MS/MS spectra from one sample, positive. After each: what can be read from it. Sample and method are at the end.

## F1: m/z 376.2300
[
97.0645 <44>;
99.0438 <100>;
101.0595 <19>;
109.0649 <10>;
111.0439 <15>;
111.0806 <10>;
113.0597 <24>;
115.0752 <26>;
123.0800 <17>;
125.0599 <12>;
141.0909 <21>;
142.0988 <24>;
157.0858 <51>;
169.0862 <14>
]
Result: Formula candidates: C16H35NNaO7+ 0.79. The first would be C16H35NO7 as [M+Na]+. Assuming C16H35NNaO7+: fragments: 169.0862 C9H13O3+, 157.0858 C8H13O3+, 141.0909 C8H13O2+, 125.0599 C7H9O2+, 123.0800 C8H11O+, 115.0752 C6H11O2+, 113.0597 C6H9O2+, 111.0806 C7H11O+, 111.0439 C6H7O2+, 109.0649 C7H9O+, 101.0595 C5H9O2+, 99.0438 C5H7O2+, 97.0645 C6H9O+. Elutes at 3.1 min.

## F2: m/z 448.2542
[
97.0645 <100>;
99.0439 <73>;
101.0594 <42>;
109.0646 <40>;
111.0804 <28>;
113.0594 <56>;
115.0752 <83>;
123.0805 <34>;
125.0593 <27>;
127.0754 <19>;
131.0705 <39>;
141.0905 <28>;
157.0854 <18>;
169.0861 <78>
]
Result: Ion formula probably C21H38NO9+. Elutes at 3.1 min.
Peak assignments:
169.0861 C9H13O3+
157.0854 C8H13O3+
141.0905 C8H13O2+
131.0705 C6H11O3+
127.0754 C7H11O2+
125.0593 C7H9O2+
123.0805 C8H11O+
115.0752 C6H11O2+
113.0594 C6H9O2+
111.0804 C7H11O+
109.0646 C7H9O+
101.0594 C5H9O2+
99.0439 C5H7O2+
97.0645 C6H9O+

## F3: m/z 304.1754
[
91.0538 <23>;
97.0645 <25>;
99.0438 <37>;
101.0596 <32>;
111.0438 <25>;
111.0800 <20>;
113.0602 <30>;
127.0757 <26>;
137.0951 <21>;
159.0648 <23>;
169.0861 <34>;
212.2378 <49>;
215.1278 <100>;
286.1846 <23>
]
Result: Ion C14H26NO6+, likely [M+NH4]+ of C14H22O6; structure open. Elutes at 3.1 min.
Peak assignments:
215.1278 C11H19O4+ loss of C3H7NO2
169.0861 C9H13O3+ loss of C5H13NO3
159.0648 C7H11O4+ loss of C7H15NO2
127.0757 C7H11O2+ loss of C7H15NO4
113.0602 C6H9O2+ loss of C8H17NO4
111.0800 C7H11O+ loss of C7H15NO5
111.0438 C6H7O2+ loss of C8H19NO4
101.0596 C5H9O2+
99.0438 C5H7O2+
97.0645 C6H9O+
91.0538 C7H7+

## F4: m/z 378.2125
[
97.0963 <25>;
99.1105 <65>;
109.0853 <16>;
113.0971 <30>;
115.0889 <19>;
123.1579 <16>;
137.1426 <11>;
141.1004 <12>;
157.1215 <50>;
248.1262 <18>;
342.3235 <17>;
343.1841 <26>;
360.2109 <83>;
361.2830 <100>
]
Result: Ion formula probably C17H32NO8+. A better scan would help confirm this. Much of the strong signal is not assigned to this ion. Elutes at 3.2 min.

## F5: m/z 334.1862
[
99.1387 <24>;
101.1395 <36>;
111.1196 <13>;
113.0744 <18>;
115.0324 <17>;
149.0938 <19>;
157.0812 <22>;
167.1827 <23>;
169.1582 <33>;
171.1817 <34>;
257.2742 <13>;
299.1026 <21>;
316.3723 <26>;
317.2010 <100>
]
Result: Ion formula C15H28NO7+; adduct and structure open. A better scan would help confirm this. Much of the strong signal is not assigned to this ion. Elutes at 3.2 min.

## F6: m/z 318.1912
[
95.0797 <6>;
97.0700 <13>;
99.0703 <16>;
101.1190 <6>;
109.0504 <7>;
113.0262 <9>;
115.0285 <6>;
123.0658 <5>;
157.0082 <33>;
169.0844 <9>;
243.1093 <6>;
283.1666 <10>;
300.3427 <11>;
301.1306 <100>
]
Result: Ion formula C15H28NO6+; adduct and structure open. A better scan would help confirm this. Much of the strong signal is not assigned to this ion. Elutes at 3.2 min.

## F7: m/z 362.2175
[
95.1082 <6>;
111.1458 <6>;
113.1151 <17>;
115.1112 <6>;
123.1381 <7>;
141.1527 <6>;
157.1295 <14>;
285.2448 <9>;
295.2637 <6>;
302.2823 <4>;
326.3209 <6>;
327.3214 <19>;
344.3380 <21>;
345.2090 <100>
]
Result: Ion formula C17H32NO7+; adduct and structure open. A better scan would help confirm this. Much of the strong signal is not assigned to this ion. Elutes at 3.2 min.

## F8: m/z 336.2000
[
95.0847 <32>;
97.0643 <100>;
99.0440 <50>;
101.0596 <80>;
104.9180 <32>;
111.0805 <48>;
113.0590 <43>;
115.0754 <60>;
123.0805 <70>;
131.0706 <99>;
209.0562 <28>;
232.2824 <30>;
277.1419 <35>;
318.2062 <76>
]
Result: Ion formula probably C15H30NO7+. This ion alone may not settle the call. Elutes at 3.2 min.
Peak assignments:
131.0706 C6H11O3+
123.0805 C8H11O+
115.0754 C6H11O2+
113.0590 C6H9O2+
111.0805 C7H11O+
101.0596 C5H9O2+
99.0440 C5H7O2+
97.0643 C6H9O+
95.0847 C7H11+

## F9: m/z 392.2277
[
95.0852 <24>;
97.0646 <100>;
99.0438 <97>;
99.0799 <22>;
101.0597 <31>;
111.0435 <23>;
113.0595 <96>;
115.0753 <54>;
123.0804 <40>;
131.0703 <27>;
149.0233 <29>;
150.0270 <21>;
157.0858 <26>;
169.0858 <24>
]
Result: Ion formula probably C18H34NO8+. Elutes at 3.2 min.
Peak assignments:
169.0858 C9H13O3+
157.0858 C8H13O3+
149.0233 C8H5O3+
131.0703 C6H11O3+
123.0804 C8H11O+
115.0753 C6H11O2+
113.0595 C6H9O2+
111.0435 C6H7O2+
101.0597 C5H9O2+
99.0799 C6H11O+
99.0438 C5H7O2+
97.0646 C6H9O+
95.0852 C7H11+

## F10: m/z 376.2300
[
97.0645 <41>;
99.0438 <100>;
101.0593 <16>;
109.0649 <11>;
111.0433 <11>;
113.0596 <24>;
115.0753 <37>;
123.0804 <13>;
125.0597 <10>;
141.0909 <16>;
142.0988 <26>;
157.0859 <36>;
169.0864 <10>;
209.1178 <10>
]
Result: Formula candidates: C16H35NNaO7+ 0.82. The first would be C16H35NO7 as [M+Na]+. Assuming C16H35NNaO7+: main product ions: 169.0864 C9H13O3+, 157.0859 C8H13O3+, 141.0909 C8H13O2+, 125.0597 C7H9O2+, 123.0804 C8H11O+, 115.0753 C6H11O2+, 113.0596 C6H9O2+, 111.0433 C6H7O2+, 109.0649 C7H9O+, 101.0593 C5H9O2+, 99.0438 C5H7O2+, 97.0645 C6H9O+. Elutes at 3.3 min.

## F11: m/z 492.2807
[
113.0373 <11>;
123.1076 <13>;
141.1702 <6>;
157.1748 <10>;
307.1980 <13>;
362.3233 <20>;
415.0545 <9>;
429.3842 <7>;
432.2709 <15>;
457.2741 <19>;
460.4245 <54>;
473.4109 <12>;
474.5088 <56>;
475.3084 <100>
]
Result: Ion formula C23H42NO10+; adduct and structure open. A better scan would help confirm this. Much of the strong signal is not assigned to this ion. Elutes at 3.3 min.

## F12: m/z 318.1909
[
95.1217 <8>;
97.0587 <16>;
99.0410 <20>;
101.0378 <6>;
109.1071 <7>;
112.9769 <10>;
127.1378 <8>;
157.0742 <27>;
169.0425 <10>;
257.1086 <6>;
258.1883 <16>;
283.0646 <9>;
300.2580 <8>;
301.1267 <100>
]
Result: Ion formula C15H28NO6+; adduct and structure open. A better scan would help confirm this. Much of the strong signal is not assigned to this ion. Elutes at 3.3 min.

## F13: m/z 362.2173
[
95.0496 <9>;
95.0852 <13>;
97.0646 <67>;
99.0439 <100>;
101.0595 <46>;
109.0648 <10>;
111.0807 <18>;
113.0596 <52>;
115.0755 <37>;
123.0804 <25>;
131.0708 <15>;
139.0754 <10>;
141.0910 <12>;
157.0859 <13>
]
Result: Ion C17H32NO7+, likely [M+NH4]+ of C17H28O7; structure open. Elutes at 3.4 min.
Peak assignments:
157.0859 C8H13O3+
141.0910 C8H13O2+
139.0754 C8H11O2+
131.0708 C6H11O3+
123.0804 C8H11O+
115.0755 C6H11O2+
113.0596 C6H9O2+
111.0807 C7H11O+
109.0648 C7H9O+
101.0595 C5H9O2+
99.0439 C5H7O2+
97.0646 C6H9O+
95.0852 C7H11+
95.0496 C6H7O+

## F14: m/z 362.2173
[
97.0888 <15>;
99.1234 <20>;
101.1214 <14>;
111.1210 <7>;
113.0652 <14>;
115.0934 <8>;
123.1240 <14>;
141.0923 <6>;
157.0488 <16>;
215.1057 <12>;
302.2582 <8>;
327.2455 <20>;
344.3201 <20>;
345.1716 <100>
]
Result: Ion formula C17H32NO7+; adduct and structure open. A better scan would help confirm this. Much of the strong signal is not assigned to this ion. Elutes at 3.4 min.

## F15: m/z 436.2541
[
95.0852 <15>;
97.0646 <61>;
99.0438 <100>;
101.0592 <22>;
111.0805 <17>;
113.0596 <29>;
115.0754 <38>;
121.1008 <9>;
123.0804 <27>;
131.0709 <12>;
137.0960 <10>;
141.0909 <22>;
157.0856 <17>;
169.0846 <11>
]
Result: Ion C20H38NO9+, likely [M+NH4]+ of C20H34O9; structure open. A better scan would help confirm this. Elutes at 3.4 min.
Peak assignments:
157.0856 C8H13O3+
141.0909 C8H13O2+
137.0960 C9H13O+
131.0709 C6H11O3+
123.0804 C8H11O+
121.1008 C9H13+
115.0754 C6H11O2+
113.0596 C6H9O2+
111.0805 C7H11O+
101.0592 C5H9O2+
99.0438 C5H7O2+
97.0646 C6H9O+
95.0852 C7H11+

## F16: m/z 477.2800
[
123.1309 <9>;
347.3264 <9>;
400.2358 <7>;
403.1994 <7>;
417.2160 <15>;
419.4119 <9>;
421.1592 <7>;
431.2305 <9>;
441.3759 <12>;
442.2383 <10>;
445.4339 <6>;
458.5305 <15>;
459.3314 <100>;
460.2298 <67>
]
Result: Ion formula probably C22H41N2O9+. This ion alone may not settle the call. Much of the strong signal is not assigned to this ion. Elutes at 3.4 min.

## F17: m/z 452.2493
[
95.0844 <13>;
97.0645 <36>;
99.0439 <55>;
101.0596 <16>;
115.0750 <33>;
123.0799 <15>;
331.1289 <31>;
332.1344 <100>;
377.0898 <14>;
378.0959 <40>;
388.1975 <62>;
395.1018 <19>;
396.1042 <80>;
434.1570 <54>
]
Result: Small ions: 101.0596 C5H9O2+. Elutes at 3.4 min.

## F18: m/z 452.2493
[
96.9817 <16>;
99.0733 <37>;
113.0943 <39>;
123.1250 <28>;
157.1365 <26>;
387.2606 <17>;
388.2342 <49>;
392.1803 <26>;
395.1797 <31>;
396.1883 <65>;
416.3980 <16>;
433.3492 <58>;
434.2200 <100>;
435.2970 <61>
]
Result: Precursor loses C4H8 to 396.1883, CH2O2 + H2O to 388.2342. Elutes at 3.5 min.

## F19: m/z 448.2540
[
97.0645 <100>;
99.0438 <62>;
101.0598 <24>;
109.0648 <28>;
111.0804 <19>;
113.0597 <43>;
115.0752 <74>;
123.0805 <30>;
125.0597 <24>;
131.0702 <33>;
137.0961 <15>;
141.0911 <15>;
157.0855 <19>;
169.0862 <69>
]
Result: Ion formula probably C21H38NO9+. Elutes at 3.5 min.
Peak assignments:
169.0862 C9H13O3+
157.0855 C8H13O3+
141.0911 C8H13O2+
137.0961 C9H13O+
131.0702 C6H11O3+
125.0597 C7H9O2+
123.0805 C8H11O+
115.0752 C6H11O2+
113.0597 C6H9O2+
111.0804 C7H11O+
109.0648 C7H9O+
101.0598 C5H9O2+
99.0438 C5H7O2+
97.0645 C6H9O+

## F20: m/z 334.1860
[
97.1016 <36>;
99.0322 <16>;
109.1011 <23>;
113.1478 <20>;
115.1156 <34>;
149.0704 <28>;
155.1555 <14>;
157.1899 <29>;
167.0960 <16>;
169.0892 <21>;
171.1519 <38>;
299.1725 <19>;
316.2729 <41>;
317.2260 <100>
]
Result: Ion formula C15H28NO7+; adduct and structure open. A better scan would help confirm this. Much of the strong signal is not assigned to this ion. Elutes at 3.5 min.

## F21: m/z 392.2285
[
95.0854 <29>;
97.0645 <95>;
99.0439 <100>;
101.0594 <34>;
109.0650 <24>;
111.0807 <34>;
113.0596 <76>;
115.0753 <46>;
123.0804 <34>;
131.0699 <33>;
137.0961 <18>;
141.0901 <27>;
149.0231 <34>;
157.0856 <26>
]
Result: Ion formula probably C18H34NO8+. Elutes at 3.5 min.
Peak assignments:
157.0856 C8H13O3+
149.0231 C8H5O3+
141.0901 C8H13O2+
137.0961 C9H13O+
131.0699 C6H11O3+
123.0804 C8H11O+
115.0753 C6H11O2+
113.0596 C6H9O2+
111.0807 C7H11O+
109.0650 C7H9O+
101.0594 C5H9O2+
99.0439 C5H7O2+
97.0645 C6H9O+
95.0854 C7H11+

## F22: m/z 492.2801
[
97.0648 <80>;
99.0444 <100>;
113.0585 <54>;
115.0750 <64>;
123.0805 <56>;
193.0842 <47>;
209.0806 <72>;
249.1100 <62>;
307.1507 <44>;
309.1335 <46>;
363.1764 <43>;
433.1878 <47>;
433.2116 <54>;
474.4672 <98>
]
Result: Ion formula C23H42NO10+; adduct and structure open. A better scan would help confirm this. Elutes at 3.6 min.

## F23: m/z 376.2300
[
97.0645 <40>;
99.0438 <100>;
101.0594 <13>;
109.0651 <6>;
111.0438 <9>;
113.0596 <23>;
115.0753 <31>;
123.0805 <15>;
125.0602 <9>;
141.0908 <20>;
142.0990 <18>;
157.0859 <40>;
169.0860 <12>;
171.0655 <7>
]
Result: Formula candidates: C16H35NNaO7+ 0.80. The first would be C16H35NO7 as [M+Na]+. Assuming C16H35NNaO7+: assigned ions: 171.0655 C8H11O4+, 169.0860 C9H13O3+, 157.0859 C8H13O3+, 141.0908 C8H13O2+, 125.0602 C7H9O2+, 123.0805 C8H11O+, 115.0753 C6H11O2+, 113.0596 C6H9O2+, 111.0438 C6H7O2+, 109.0651 C7H9O+, 101.0594 C5H9O2+, 99.0438 C5H7O2+, 97.0645 C6H9O+. Elutes at 3.6 min.

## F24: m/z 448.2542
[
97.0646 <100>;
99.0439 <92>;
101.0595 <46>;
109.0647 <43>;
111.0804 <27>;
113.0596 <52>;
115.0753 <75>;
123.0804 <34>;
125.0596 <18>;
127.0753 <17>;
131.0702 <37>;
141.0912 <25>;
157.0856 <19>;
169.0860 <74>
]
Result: Ion formula probably C21H38NO9+. Elutes at 3.6 min.
Peak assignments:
169.0860 C9H13O3+
157.0856 C8H13O3+
141.0912 C8H13O2+
131.0702 C6H11O3+
127.0753 C7H11O2+
125.0596 C7H9O2+
123.0804 C8H11O+
115.0753 C6H11O2+
113.0596 C6H9O2+
111.0804 C7H11O+
109.0647 C7H9O+
101.0595 C5H9O2+
99.0439 C5H7O2+
97.0646 C6H9O+

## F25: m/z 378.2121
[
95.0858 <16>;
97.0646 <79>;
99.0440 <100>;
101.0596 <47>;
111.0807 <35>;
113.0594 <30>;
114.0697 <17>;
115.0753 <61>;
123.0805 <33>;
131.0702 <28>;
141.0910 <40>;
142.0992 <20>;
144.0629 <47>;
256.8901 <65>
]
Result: Ion formula probably C17H32NO8+. This spectrum alone may not be enough to confirm it. Elutes at 3.7 min.
Peak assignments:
141.0910 C8H13O2+
131.0702 C6H11O3+
123.0805 C8H11O+
115.0753 C6H11O2+
113.0594 C6H9O2+
111.0807 C7H11O+
101.0596 C5H9O2+
99.0440 C5H7O2+
97.0646 C6H9O+
95.0858 C7H11+

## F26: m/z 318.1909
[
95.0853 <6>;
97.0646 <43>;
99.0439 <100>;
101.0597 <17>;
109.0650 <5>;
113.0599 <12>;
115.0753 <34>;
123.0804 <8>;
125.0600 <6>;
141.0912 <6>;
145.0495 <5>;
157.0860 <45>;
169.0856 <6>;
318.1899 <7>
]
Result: Ion C15H28NO6+, likely [M+NH4]+ of C15H24O6; structure open. Elutes at 3.7 min.
Possible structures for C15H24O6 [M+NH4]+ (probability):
11% CC=COC1C(C2COC(C)(C)O2)OC2OC(C)(C)OC21
89% something else
Peak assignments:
318.1899 C15H28NO6+ (precursor)
169.0856 C9H13O3+ loss of C6H15NO3
157.0860 C8H13O3+ loss of C7H15NO3
145.0495 C6H9O4+ loss of C9H19NO2
141.0912 C8H13O2+ loss of C7H15NO4
125.0600 C7H9O2+ loss of C8H19NO4
123.0804 C8H11O+ loss of C7H17NO5
115.0753 C6H11O2+
113.0599 C6H9O2+
109.0650 C7H9O+
101.0597 C5H9O2+
99.0439 C5H7O2+
97.0646 C6H9O+
95.0853 C7H11+

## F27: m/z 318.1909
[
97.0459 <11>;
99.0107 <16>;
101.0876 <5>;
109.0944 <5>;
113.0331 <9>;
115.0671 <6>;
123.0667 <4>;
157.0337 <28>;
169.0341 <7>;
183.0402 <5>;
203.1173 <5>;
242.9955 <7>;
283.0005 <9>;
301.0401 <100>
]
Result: Ion formula probably C15H28NO6+. A better scan would help confirm this. Much of the strong signal is not assigned to this ion. Elutes at 3.7 min.

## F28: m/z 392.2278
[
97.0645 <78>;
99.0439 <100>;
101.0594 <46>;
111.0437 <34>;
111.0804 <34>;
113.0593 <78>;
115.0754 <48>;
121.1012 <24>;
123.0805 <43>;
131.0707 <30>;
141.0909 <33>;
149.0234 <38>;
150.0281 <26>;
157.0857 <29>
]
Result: Ion formula probably C18H34NO8+. Elutes at 3.7 min.
Peak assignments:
157.0857 C8H13O3+
149.0234 C8H5O3+
141.0909 C8H13O2+
131.0707 C6H11O3+
123.0805 C8H11O+
121.1012 C9H13+
115.0754 C6H11O2+
113.0593 C6H9O2+
111.0804 C7H11O+
111.0437 C6H7O2+
101.0594 C5H9O2+
99.0439 C5H7O2+
97.0645 C6H9O+

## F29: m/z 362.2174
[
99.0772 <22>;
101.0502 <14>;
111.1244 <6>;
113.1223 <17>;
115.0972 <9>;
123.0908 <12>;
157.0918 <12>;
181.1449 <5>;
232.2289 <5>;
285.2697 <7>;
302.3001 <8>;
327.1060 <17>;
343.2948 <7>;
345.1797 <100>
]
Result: Ion formula C17H32NO7+; adduct and structure open. A better scan would help confirm this. Elutes at 3.7 min.

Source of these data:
Source: Homo sapiens
Acquired on: LTQ Velos ETD
This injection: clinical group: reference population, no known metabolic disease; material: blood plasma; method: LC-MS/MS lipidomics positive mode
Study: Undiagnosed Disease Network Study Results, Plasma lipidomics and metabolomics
